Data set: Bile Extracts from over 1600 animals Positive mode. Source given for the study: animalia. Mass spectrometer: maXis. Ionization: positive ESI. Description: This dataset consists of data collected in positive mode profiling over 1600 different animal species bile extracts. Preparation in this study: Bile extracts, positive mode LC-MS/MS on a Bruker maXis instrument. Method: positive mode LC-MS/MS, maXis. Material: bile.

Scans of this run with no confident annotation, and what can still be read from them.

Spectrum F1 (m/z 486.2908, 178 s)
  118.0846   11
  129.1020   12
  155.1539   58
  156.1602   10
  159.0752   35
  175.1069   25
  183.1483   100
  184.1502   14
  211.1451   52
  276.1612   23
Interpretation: Fragments with one fitting formula: 155.1539 C9H19N2+, 118.0846 C5H12NO2+.

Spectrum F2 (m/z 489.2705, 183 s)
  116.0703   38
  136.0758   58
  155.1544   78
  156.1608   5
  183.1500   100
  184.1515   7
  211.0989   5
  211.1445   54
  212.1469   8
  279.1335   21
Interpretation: Fragments with one fitting formula: 155.1544 C9H19N2+, 116.0703 C5H10NO2+.

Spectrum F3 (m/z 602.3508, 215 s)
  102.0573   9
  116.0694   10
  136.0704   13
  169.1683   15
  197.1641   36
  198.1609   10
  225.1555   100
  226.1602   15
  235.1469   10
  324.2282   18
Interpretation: Fragments with one fitting formula: 169.1683 C10H21N2+, 116.0694 C5H10NO2+.

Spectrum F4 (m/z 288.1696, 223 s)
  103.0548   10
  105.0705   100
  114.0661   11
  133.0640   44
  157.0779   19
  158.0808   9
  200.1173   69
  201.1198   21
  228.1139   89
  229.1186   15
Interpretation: Fragments with one fitting formula: 105.0705 C8H9+, 103.0548 C8H7+. Tentative formulas, best first: C16H22N3O2+ (64% of fragment height). The first would be C16H21N3O2 as [M+H]+.

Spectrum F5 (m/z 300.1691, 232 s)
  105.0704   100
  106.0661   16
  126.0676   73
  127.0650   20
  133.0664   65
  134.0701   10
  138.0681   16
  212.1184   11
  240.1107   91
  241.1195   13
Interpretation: Ion formula probably C17H22N3O2+. (p = 0.70)

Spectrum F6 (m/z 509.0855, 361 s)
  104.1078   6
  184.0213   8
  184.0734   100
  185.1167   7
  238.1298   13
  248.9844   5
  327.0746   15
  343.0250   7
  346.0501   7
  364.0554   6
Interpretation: Fragments with one fitting formula: 104.1078 C5H14NO+. Tentative formulas, best first: C21H21N2O11S+ (97% of fragment height).

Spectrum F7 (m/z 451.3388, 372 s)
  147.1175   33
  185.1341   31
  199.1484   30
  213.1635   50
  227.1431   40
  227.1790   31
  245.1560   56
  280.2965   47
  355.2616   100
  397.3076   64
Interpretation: Losses from the precursor: 3 H2O to 397.3076. Ion C27H47O5+, likely [M+H]+ of C27H46O5; structure open. (p = 0.83).
Ranked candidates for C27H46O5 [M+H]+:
  CC(C)OC(=O)CCC(C)C1CCC2C3C(O)CC4CC(O)CCC4(C)C3CC(O)C12C 0.45
  CCCC1C(O)C2C(CC(O)C3(C)C(C(C)CCC(=O)O)CCC23)C2(C)CCC(O)CC12 0.06
  CCCOC(=O)CCC(C)C1CCC2C3C(O)CC4CC(O)CCC4(C)C3CC(O)C12C 0.04
  none of these 0.45

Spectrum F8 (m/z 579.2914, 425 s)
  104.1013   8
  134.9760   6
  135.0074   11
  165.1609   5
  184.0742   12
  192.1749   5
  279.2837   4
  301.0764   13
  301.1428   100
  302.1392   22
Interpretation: Ion formula probably C32H44NaO8+. A better scan would help confirm this. (p = 0.89)

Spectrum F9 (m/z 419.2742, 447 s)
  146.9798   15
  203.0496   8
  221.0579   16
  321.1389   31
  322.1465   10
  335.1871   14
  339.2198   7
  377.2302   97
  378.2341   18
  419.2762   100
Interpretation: Losses from the precursor: C3H6 to 377.2302. Ion C23H40NaO5+, likely [M+Na]+ of C23H40O5; structure open. A better scan would help confirm this. (p = 0.78)

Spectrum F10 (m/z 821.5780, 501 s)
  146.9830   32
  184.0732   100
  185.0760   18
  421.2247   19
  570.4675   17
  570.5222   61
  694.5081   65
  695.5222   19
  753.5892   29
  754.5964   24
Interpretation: Probably PC 38:7, C46H78NO8P, as [M+NH4]+. (p = 0.76)

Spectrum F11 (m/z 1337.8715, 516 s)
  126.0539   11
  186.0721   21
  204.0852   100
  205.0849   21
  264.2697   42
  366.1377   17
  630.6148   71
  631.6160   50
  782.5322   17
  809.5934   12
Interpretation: Ion formula probably C68H125N2O23+. (p = 0.61).
Ranked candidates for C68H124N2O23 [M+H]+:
  Gb4Cer d18:1/24:1, CCCCCCCCC=CCCCCCCCCCCCCCC(=O)NC(COC1OC(CO)C(OC2OC(CO)C(OC3OC(CO)C(O)C(OC4OC(CO)C(O)C(O)C4NC(C)=O)C3O)C(O)C2O)C(O)C1O)C(O)C=CCCCCCCCCCCCCC 0.30
  iGb4Cer d18:1/24:1, CCCCCCCCC=CCCCCCCCCCCCCCC(=O)NC(COC1OC(CO)C(OC2OC(CO)C(O)C(OC3OC(CO)C(O)C(OC4OC(CO)C(O)C(O)C4NC(C)=O)C3O)C2O)C(O)C1O)C(O)C=CCCCCCCCCCCCCC 0.04
  GA1 d18:1/24:1, CCCCCCCCC=CCCCCCCCCCCCCCC(=O)NC(COC1OC(CO)C(OC2OC(CO)C(OC3OC(CO)C(O)C(OC4OC(CO)C(O)C(O)C4O)C3NC(C)=O)C(O)C2O)C(O)C1O)C(O)C=CCCCCCCCCCCCCC 0.04
  none of these 0.62

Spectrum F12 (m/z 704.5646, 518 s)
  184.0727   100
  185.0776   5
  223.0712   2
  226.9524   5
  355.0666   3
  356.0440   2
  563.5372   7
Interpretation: Ion formula probably C39H79NO7P+. Likely class: Glycerophospholipids. (p = 0.87)

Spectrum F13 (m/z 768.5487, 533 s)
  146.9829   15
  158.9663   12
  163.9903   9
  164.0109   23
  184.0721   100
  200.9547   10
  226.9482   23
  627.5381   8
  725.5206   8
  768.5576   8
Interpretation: Ion formula probably C43H79NO8P+.

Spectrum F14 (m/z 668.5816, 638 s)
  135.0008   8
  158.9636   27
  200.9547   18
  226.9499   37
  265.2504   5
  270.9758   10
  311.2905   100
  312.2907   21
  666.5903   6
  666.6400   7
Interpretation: Ion formula probably C40H78NO6+. Some main peaks are unassigned, so the spectrum may be mixed.
